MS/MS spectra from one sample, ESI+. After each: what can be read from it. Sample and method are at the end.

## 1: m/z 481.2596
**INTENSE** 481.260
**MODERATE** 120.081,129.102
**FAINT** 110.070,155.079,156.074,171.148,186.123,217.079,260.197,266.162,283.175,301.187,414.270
No confident match or formula. tR 208 s.

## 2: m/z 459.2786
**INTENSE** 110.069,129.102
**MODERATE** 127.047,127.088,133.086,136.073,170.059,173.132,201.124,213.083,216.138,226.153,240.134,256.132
Small ions: 127.088 C6H11N2O+. tR 211 s.

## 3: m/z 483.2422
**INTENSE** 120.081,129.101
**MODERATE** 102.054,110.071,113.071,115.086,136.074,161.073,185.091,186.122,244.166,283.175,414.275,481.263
Small ions: 115.086 C5H11N2O+, 113.071 C5H9N2O+, 102.054 C4H8NO2+. tR 213 s.

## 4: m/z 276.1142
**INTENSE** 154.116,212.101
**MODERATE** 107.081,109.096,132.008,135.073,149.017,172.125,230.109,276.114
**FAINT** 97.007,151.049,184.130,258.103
Losses from the precursor: H2O to 258.103, CH2O2 to 230.109. tR 216 s.

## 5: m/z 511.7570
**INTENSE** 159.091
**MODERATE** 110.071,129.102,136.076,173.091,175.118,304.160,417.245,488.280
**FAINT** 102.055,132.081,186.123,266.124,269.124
Small ions: 102.055 C4H8NO2+. tR 220 s.

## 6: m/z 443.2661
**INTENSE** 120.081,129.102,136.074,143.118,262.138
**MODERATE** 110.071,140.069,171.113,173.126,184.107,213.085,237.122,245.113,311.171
Not annotated. tR 220 s.

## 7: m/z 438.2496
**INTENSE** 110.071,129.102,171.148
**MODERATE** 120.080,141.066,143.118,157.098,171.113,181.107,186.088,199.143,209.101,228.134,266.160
No annotation. tR 225 s.

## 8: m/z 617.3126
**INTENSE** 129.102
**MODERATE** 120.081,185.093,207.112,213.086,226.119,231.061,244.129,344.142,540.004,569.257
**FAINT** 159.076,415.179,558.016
No confident match or formula. tR 227 s.

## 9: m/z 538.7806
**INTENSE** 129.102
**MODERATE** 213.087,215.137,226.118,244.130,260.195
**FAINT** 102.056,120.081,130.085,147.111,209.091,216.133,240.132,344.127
Small ions: 147.111 C6H15N2O2+, 102.056 C4H8NO2+. tR 228 s.

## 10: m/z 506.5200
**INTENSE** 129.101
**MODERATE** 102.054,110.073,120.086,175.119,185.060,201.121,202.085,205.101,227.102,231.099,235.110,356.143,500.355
Small ions: 102.054 C4H8NO2+. tR 228 s.

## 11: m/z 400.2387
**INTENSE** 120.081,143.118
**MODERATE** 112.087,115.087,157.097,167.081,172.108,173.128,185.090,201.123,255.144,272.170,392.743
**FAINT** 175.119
Small ions: 115.087 C5H11N2O+. tR 237 s.

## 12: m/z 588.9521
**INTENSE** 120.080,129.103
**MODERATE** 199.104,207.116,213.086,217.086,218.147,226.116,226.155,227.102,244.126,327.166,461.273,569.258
Not annotated. tR 238 s.

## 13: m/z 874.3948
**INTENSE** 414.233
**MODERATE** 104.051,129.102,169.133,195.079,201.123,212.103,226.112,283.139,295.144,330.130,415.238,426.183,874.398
Ion C36H60N9O14S+, likely [M+H]+ of C36H59N9O14S; structure open. This scan alone may not settle the call. Confidence 0.87. tR 238 s.

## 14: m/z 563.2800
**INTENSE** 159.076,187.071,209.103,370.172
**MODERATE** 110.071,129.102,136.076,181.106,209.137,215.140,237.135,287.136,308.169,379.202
Unassigned. tR 239 s.

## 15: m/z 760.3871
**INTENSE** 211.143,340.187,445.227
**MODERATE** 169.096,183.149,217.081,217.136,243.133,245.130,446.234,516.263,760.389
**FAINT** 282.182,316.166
Main product ions: 217.136 C10H21N2OS+, 211.143 C11H19N2O2+, 183.149 C10H19N2O+, 169.096 C8H13N2O2+. Ion C33H58N7O11S+, likely [M+H]+ of C33H57N7O11S; structure open. Confidence 0.73. tR 239 s.

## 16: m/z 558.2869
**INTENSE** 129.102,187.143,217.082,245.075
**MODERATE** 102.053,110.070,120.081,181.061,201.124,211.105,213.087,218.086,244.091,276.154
Tentative composition C26H41N5NaO7+. This ion alone may not settle the call. Confidence 0.61. tR 240 s.

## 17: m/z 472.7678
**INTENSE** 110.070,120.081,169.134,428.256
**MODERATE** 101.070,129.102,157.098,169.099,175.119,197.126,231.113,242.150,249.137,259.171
Small ions: 101.070 C4H9N2O+. tR 241 s.

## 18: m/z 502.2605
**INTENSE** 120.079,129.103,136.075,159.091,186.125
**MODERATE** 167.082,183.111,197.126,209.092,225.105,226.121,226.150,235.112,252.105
Not annotated. tR 243 s.

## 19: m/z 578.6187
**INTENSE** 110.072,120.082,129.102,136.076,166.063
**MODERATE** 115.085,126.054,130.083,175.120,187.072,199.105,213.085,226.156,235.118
Small ions: 115.085 C5H11N2O+. tR 245 s.

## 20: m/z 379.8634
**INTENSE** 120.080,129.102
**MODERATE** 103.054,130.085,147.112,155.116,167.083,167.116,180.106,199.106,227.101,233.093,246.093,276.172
Unknown. tR 246 s.

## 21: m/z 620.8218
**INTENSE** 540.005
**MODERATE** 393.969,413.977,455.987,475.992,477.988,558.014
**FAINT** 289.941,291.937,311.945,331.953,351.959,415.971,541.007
Likely inorganic or metal-containing ion. Confidence 0.80. tR 248 s.

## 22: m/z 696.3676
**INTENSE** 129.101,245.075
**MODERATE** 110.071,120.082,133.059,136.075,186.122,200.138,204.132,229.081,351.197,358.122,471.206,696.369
No annotation. tR 255 s.

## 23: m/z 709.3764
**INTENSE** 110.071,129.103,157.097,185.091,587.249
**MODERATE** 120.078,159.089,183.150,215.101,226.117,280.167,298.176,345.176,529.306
Unknown. tR 256 s.

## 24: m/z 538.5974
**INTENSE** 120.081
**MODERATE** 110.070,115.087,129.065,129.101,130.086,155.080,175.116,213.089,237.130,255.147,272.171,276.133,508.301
Small ions: 115.087 C5H11N2O+. tR 259 s.

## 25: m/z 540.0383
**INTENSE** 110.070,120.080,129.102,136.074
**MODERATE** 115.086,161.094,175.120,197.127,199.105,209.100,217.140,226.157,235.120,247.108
Small ions: 115.086 C5H11N2O+. tR 261 s.

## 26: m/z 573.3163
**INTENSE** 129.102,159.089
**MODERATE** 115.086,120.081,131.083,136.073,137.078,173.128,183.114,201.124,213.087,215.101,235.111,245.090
Small ions: 115.086 C5H11N2O+. tR 266 s.

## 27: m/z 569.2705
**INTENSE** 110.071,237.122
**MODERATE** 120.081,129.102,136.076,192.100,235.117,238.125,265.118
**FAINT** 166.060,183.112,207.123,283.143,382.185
No annotation. tR 271 s.

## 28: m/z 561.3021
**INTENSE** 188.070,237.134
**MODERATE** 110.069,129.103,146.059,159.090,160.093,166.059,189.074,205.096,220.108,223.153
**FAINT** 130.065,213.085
Small ions: 130.065 C9H8N+. tR 275 s.

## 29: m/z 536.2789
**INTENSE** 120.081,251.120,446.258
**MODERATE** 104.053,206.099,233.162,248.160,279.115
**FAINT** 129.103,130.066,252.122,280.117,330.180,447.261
Small ions: 130.066 C9H8N+. tR 279 s.

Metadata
Organism or sample type: Homo sapiens
Mass spectrometer: maXis
Preparation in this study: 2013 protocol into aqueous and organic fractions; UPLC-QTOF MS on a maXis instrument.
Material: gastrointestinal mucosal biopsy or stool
Method: aqueous extract, maXis
Project: Human dataset
